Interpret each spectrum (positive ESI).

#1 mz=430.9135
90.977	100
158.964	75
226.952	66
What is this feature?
Reads as salt cluster ion (C6H6O12Na7+). (p = 0.84). Elutes at 10.2 min.

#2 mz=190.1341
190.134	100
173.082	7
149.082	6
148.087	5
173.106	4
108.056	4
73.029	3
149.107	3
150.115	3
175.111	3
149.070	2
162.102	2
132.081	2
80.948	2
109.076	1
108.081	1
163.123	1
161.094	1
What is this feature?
Best ion formula, uncertain: C11H16N3+. (p = 0.64). Elutes at 10.2 min.
Annotated peaks: 108.056: C5H6N3+ loss of C6H10; 108.081: C7H10N+ loss of C4H6N2; 109.076: C6H9N2+ loss of C5H7N; 132.081: C9H10N+ loss of C2H6N2; 148.087: C8H10N3+ loss of C3H6; 149.107: C9H13N2+ loss of C2H3N; 150.115: C9H14N2+•; 161.094: C9H11N3+•; 162.102: C9H12N3+ loss of C2H4; 163.123: C10H15N2+ loss of HCN; 175.111: C10H13N3+•; 190.134: precursor

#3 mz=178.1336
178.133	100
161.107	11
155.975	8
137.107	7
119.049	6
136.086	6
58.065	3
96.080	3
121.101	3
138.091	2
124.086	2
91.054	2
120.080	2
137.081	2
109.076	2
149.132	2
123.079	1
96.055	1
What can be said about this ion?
Best ion formula, uncertain: C10H16N3+. (p = 0.82). Elutes at 10.2 min.
Annotated peaks: 58.065: C3H8N+ loss of C7H8N2; 91.054: C7H7+ loss of C3H9N3; 96.055: C4H6N3+ loss of C6H10; 96.080: C6H10N+ loss of C4H6N2; 109.076: C6H9N2+ loss of C4H7N; 120.080: C8H10N+ loss of C2H6N2; 121.101: C9H13+ loss of CH3N3; 123.079: C6H9N3+•; 124.086: C6H10N3+ loss of C4H6; 136.086: C7H10N3+ loss of C3H6; 137.107: C8H13N2+ loss of C2H3N; 161.107: C10H13N2+ loss of NH3; 178.133: precursor

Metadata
Source: Homo sapiens
MS platform: Q Exactive
Preparation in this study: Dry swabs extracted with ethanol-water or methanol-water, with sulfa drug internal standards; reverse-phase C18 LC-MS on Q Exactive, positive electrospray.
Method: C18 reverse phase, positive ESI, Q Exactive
Treatment: bacteriophage therapy with antibiotics
Material: skin swab
Time: day 19
Clinical group: Staphylococcus aureus device infection
Extract: ethanol-water (1:1)
Title: Bacteriophage
Keywords: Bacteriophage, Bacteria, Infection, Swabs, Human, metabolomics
